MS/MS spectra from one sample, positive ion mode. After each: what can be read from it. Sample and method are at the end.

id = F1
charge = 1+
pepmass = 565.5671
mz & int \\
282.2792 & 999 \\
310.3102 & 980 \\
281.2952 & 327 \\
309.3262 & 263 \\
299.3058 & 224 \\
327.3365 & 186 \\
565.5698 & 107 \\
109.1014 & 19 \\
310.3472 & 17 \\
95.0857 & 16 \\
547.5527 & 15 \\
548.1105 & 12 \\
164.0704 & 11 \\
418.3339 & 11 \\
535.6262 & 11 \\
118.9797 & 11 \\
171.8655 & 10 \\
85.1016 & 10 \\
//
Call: Likely N-[2-(hexadecanoylamino)ethyl]octadecanamide, CCCCCCCCCCCCCCCCCC(=O)NCCNC(=O)CCCCCCCCCCCCCCC or a close isomer (C36H72N2O2, [M+H]+). Class: Fatty Acyls. (p = 0.73). Observed at 14.3 min.
Structure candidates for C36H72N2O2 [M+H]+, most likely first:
- N-[2-(hexadecanoylamino)ethyl]octadecanamide, CCCCCCCCCCCCCCCCCC(=O)NCCNC(=O)CCCCCCCCCCCCCCC (0.73)
- something else (0.27)
Peak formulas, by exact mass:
- 281.2952 = C18H37N2+
- 282.2792 = C18H36NO+
- 299.3058 = C18H39N2O+
- 309.3262 = C20H41N2+
- 310.3102 = C20H40NO+
- 327.3365 = C20H43N2O+
- 565.5698 = C36H73N2O2+ precursor

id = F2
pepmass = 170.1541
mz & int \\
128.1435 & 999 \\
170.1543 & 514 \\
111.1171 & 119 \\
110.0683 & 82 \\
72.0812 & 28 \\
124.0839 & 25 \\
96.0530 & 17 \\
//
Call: Ion C10H20NO+, likely [M+H]+ of C10H19NO; structure open. (p = 0.88). Observed at 14.3 min.
Structure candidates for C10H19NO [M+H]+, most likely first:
- N-oct-7-enylacetamide, C=CCCCCCCNC(C)=O (0.12)
- something else (0.88)
Peak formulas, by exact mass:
- 111.1171 = C8H15+
- 128.1435 = C8H18N+
- 170.1543 = C10H20NO+ precursor

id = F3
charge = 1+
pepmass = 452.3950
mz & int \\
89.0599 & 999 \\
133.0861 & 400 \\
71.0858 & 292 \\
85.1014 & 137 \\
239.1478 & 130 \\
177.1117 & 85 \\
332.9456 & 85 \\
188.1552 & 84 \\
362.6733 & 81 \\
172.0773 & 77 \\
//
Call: Tentatively CCCCCCCCCCCCCCOCCOCCOCCOCCOCCO or a related isomer (C24H50O6, [M+NH4]+). (p = 0.64). Observed at 14.3 min.
Structure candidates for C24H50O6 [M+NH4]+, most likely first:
- CCCCCCCCCCCCCCOCCOCCOCCOCCOCCO (0.64)
- something else (0.36)
Peak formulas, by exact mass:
- 71.0858 = C5H11+
- 85.1014 = C6H13+

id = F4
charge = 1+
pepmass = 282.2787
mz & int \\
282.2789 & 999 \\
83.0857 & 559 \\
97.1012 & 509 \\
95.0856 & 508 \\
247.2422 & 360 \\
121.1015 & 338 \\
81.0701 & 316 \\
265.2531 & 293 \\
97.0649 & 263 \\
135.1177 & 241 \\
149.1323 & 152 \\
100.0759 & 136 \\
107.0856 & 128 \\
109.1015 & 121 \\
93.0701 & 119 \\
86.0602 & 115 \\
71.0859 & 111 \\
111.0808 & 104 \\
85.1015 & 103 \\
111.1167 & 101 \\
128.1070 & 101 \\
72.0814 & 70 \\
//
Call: A weak lead: FA 18:1 amide, C18H35NO, [M+H]+. (p = 0.51). Observed at 14.3 min.
Peak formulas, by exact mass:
- 71.0859 = C5H11+
- 72.0814 = C4H10N+
- 81.0701 = C6H9+
- 83.0857 = C6H11+
- 85.1015 = C6H13+
- 86.0602 = C4H8NO+
- 93.0701 = C7H9+
- 95.0856 = C7H11+
- 97.0649 = C6H9O+
- 97.1012 = C7H13+
- 100.0759 = C5H10NO+
- 107.0856 = C8H11+
- 109.1015 = C8H13+
- 111.0808 = C7H11O+
- 111.1167 = C8H15+
- 121.1015 = C9H13+
- 128.1070 = C7H14NO+
- 135.1177 = C10H15+
- 149.1323 = C11H17+
- 247.2422 = C18H31+
- 265.2531 = C18H33O+
- 282.2789 = C18H36NO+ precursor

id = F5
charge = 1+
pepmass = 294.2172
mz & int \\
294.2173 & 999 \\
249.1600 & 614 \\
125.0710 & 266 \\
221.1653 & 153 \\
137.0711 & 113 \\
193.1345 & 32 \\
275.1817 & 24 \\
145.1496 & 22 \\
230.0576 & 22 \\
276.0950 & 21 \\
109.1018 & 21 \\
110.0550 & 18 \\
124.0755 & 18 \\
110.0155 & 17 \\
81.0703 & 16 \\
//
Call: Precursor loses C2H7N to 249.1600. Formula candidates: C16H28N3O2+ (79% of fragment height). If right, neutral C16H27N3O2, [M+H]+. Assuming C16H28N3O2+: assigned ions: 249.1600 C14H21N2O2+, 221.1653 C13H21N2O+, 193.1345 C11H17N2O+, 137.0711 C7H9N2O+, 125.0710 C6H9N2O+. Observed at 14.4 min.

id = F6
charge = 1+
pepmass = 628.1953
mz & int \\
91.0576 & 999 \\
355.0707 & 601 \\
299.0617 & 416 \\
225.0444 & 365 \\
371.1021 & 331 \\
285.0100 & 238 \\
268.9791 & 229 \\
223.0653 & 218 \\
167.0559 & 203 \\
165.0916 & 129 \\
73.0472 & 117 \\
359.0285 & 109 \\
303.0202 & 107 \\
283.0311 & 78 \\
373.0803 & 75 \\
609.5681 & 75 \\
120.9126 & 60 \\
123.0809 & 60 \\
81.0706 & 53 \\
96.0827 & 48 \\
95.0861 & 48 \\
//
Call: Likely siloxane background ion. (p = 0.95). Observed at 14.4 min.

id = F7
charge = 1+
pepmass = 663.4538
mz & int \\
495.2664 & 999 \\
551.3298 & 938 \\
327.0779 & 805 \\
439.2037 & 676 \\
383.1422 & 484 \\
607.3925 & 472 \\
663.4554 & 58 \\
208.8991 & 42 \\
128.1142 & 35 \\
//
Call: Precursor loses C4H8 to 607.3925. Formula candidates: C42H64O4P+ (93% of fragment height). If right, neutral C42H63O4P, [M+H]+. Assuming C42H64O4P+: assigned ions: 607.3925 C38H56O4P+, 551.3298 C34H48O4P+, 495.2664 C30H40O4P+, 439.2037 C26H32O4P+, 383.1422 C22H24O4P+, 327.0779 C18H16O4P+. Observed at 14.4 min.

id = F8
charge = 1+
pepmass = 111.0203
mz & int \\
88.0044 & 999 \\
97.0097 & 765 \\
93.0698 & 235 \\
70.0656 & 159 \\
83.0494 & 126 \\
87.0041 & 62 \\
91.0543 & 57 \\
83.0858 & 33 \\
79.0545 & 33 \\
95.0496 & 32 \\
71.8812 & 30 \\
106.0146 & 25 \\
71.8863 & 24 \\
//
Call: Not annotated. Observed at 14.4 min.

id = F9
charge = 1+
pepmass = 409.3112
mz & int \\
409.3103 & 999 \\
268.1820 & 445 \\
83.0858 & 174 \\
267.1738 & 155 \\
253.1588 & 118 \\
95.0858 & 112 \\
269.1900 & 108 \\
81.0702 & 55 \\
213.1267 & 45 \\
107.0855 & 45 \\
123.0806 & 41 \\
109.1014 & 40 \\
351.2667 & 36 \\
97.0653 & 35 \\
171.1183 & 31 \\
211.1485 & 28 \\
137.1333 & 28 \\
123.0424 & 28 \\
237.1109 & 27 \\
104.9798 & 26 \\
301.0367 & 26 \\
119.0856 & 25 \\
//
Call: Tentative composition C28H41O2+. (p = 0.78). Observed at 14.5 min.
Structure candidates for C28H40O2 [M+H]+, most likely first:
- 25-hydroxyergosta-4,6,8(14),22-tetraen-3-one, CC(C=CC(C)C(C)(C)O)C1CCC2=C3C=CC4=CC(=O)CCC4(C)C3CCC21C (0.48)
- CC(C)C(C)C=CC(C)(O)C1CCC2=C3C=CC4=CC(=O)CCC4(C)C3CCC21C (0.05)
- something else (0.47)
Peak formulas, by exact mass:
- 81.0702 = C6H9+
- 83.0858 = C6H11+
- 95.0858 = C7H11+
- 97.0653 = C6H9O+
- 107.0855 = C8H11+
- 109.1014 = C8H13+
- 119.0856 = C9H11+
- 123.0806 = C8H11O+
- 137.1333 = C10H17+
- 211.1485 = C16H19+
- 253.1588 = C18H21O+
- 267.1738 = C19H23O+
- 268.1820 = C19H24O+•
- 269.1900 = C19H25O+
- 409.3103 = C28H41O2+ precursor

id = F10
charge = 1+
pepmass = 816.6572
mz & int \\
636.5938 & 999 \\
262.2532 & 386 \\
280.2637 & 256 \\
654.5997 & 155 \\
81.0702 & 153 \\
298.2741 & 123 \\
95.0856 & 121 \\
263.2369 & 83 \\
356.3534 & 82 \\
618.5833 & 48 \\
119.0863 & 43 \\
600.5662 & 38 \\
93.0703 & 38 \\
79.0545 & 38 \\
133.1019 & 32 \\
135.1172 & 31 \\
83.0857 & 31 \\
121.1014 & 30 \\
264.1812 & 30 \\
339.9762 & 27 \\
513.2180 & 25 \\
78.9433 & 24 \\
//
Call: A weak lead: HexCer 40:1;O4, C46H89NO10, [M+H]+. (p = 0.66). Observed at 14.6 min.
Peak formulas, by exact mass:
- 81.0702 = C6H9+
- 95.0856 = C7H11+
- 119.0863 = C9H11+
- 262.2532 = C18H32N+
- 263.2369 = C18H31O+
- 280.2637 = C18H34NO+
- 298.2741 = C18H36NO2+
- 356.3534 = C22H46NO2+
- 618.5833 = C40H76NO3+
- 636.5938 = C40H78NO4+

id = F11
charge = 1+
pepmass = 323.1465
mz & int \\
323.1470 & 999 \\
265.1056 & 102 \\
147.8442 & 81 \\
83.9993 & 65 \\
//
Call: Tentative composition C15H24NaO6+. Observed at 14.6 min.

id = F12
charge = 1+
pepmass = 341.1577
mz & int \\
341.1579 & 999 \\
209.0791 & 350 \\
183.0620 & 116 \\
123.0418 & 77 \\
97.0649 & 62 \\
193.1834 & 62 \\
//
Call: Tentative composition C15H26NaO7+. This ion alone may not settle the call. (p = 0.73). Observed at 14.7 min.
Peak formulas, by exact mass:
- 97.0649 = C6H9O+
- 123.0418 = C5H8NaO2+
- 209.0791 = C9H14NaO4+
- 341.1579 = C15H26NaO7+ precursor

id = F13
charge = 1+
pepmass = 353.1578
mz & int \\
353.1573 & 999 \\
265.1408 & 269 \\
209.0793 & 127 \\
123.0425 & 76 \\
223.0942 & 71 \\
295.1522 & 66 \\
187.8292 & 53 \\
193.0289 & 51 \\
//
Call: Ion C16H26NaO7+, likely [M+Na]+ of C16H26O7; structure open. A better scan would help confirm this. (p = 0.74). Observed at 14.7 min.
Peak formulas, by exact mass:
- 123.0425 = C5H8NaO2+
- 209.0793 = C9H14NaO4+
- 223.0942 = C10H16NaO4+
- 265.1408 = C13H22NaO4+
- 295.1522 = C14H24NaO5+
- 353.1573 = C16H26NaO7+ precursor

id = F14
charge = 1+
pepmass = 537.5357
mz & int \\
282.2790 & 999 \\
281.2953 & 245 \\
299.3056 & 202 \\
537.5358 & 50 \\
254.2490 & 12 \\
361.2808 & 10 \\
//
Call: Likely N-[2-(hexadecanoylamino)ethyl]hexadecanamide, CCCCCCCCCCCCCCCC(=O)NCCNC(=O)CCCCCCCCCCCCCCC or a close isomer (C34H68N2O2, [M+H]+). (p = 0.73). Observed at 14.9 min.
Structure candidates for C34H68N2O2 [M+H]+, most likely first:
- N-[2-(hexadecanoylamino)ethyl]hexadecanamide, CCCCCCCCCCCCCCCC(=O)NCCNC(=O)CCCCCCCCCCCCCCC (0.73)
- 2-hexyl-N-[2-(2-hexyldecanoylamino)ethyl]decanamide, CCCCCCCCC(CCCCCC)C(=O)NCCNC(=O)C(CCCCCC)CCCCCCCC (0.04)
- something else (0.23)
Peak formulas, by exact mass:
- 281.2953 = C18H37N2+
- 282.2790 = C18H36NO+
- 299.3056 = C18H39N2O+
- 537.5358 = C34H69N2O2+ precursor

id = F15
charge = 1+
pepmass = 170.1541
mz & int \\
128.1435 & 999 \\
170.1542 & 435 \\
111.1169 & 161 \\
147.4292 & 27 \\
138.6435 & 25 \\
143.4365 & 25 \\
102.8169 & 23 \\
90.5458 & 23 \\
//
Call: Ion C10H20NO+, likely [M+H]+ of C10H19NO; structure open. (p = 0.92). Observed at 14.9 min.
Peak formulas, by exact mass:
- 111.1169 = C8H15+
- 128.1435 = C8H18N+
- 170.1542 = C10H20NO+ precursor

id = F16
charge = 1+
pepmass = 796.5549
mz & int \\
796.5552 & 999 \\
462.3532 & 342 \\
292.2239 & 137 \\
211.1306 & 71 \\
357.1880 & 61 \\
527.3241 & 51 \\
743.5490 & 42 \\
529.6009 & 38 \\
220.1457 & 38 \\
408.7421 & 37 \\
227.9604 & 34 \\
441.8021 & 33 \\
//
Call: Composition C42H79NNaO11+; not identified further. A better scan would help confirm this. Observed at 14.9 min.

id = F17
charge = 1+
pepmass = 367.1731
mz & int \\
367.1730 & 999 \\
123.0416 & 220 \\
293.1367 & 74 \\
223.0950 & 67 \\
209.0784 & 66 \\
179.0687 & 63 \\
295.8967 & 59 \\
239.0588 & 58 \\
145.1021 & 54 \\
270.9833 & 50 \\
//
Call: Tentative composition C17H28NaO7+. A better scan would help confirm this. (p = 0.68). Observed at 15.0 min.
Structure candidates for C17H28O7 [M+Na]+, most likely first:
- CCC(O)CC(CC1CC(CC(C)O)OC1=O)OC(=O)CC(C)=O (0.11)
- something else (0.89)
Peak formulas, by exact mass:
- 123.0416 = C5H8NaO2+
- 145.1021 = C11H13+
- 179.0687 = C8H12NaO3+
- 209.0784 = C9H14NaO4+
- 223.0950 = C10H16NaO4+
- 293.1367 = C14H22NaO5+
- 367.1730 = C17H28NaO7+ precursor

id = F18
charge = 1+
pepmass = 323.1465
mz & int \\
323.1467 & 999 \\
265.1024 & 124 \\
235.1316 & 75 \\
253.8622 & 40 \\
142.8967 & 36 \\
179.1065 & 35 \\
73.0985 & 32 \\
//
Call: Composition C15H24NaO6+; not identified further. A better scan would help confirm this. Observed at 15.0 min.

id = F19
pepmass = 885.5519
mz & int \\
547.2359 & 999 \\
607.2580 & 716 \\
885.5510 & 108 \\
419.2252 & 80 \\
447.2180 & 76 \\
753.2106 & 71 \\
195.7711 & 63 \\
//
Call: Ion C55H73N4O6+, likely [M+H]+ of C55H72N4O6; structure open. Class: Tetrapyrroles and derivatives. (p = 0.71). Observed at 15.2 min.
Structure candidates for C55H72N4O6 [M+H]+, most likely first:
- Pheophytin-b, C=Cc1c(C)c2cc3nc(c4c5[nH]c(cc6nc(cc1[nH]2)C(C=O)=C6CC)c(C)c5C(=O)C4C(=O)OC)C(CCC(=O)OCC=C(C)CCCC(C)CCCC(C)CCCC(C)C)C3C (0.35)
- CCC1=C(C)c2cc3[nH]c(cc4nc(c5c6[nH]c(cc1n2)c(C)c6C(O)=C5C(=O)OC)C(CCC(=O)OCC=C(C)CCCC(C)CCCC(C)CCCC(C)C)=C4C)c(C)c3C(C)=O (0.09)
- C=Cc1c(C=O)c2cc3nc(c4c5[nH]c(cc6nc(cc1[nH]2)C(C)=C6CC)c(C)c5C(O)=C4C(=O)OC)C(CCC(=O)OCC=C(C)CCCC(C)CCCC(C)CCCC(C)C)C3C (0.06)
- something else (0.50)
Peak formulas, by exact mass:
- 547.2359 = C33H31N4O4+
- 607.2580 = C35H35N4O6+
- 885.5510 = C55H73N4O6+ precursor

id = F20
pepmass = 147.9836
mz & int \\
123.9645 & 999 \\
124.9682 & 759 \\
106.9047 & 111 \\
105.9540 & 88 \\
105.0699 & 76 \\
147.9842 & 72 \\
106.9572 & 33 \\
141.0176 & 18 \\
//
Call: Likely inorganic or metal-containing ion. (p = 0.80). Observed at 15.3 min.

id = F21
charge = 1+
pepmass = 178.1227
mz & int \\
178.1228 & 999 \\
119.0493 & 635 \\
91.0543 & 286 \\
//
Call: Composition C11H16NO+; not identified further. (p = 1.00). Observed at 15.3 min.
Structure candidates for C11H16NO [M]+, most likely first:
- trimethyl(phenacyl)azanium, C[N+](C)(C)CC(=O)c1ccccc1 (0.28)
- (2-formylphenyl)methyl-trimethylazanium, C[N+](C)(C)Cc1ccccc1C=O (0.18)
- [(E)-2-(4-hydroxyphenyl)ethenyl]-trimethylazanium, C[N+](C)(C)C=Cc1ccc(O)cc1 (0.13)
- trimethyl-(4-methylbenzoyl)azanium, Cc1ccc(C(=O)[N+](C)(C)C)cc1 (0.05)
- something else (0.36)
Peak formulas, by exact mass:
- 91.0543 = C7H7+
- 119.0493 = C8H7O+
- 178.1228 = C11H16NO+ precursor

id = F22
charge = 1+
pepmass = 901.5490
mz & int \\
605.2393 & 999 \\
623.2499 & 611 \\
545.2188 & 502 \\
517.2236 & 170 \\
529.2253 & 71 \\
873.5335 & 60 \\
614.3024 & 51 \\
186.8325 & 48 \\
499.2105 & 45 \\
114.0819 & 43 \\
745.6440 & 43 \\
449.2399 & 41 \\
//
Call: Ion C55H73N4O7+, likely [M+H]+ of C55H72N4O7; structure open. (p = 0.85). Observed at 15.3 min.
Structure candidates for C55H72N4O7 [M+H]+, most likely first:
- C=Cc1c(C)c2cc3nc(c4c5[nH]c(cc6nc(cc1[nH]2)C(C=O)=C6CC)c(C)c5C(=O)C4(O)C(=O)OC)C(CCC(=O)OCC=C(C)CCCC(C)CCCC(C)CCCC(C)C)C3C (0.30)
- C=Cc1c(C)c2cc3nc(c4c5[nH]c(cc6nc(cc1[nH]2)C(C=O)=C6CC)c(C)c5C(=O)C4C(=O)OC)C(CCC(=O)OCC=C(C)CCCC(C)CCCC(C)CCCC(C)C)C3(C)O (in silico) (0.03)
- something else (0.67)
Peak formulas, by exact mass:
- 449.2399 = C22H33N4O6+
- 545.2188 = C33H29N4O4+
- 605.2393 = C35H33N4O6+
- 614.3024 = C39H40N3O4+
- 623.2499 = C35H35N4O7+

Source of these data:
MS platform: Q Exactive
Preparation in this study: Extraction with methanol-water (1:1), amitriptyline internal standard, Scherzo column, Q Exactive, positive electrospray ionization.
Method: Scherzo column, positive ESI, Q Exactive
Run type: pooled QC
Dataset: Tomato Endophyte Positive Mode
